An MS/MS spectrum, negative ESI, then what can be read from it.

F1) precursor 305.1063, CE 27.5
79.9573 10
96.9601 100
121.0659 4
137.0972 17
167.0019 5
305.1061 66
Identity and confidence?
C13H21O6S-; most likely C13H22O6S as [M-H]-. No structure assigned.
Peaks:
- m/z 96.9601 HO4S-
- m/z 137.0972 C9H13O-
- m/z 167.0019 C4H7O5S-
- m/z 305.1061 C13H21O6S- precursor

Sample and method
Source given for the study: Camellia sinensis
Mass spectrometer: Q Exactive
Project: Reference metabolome of Camellia sinensis, several tissues, redundant spectra removed
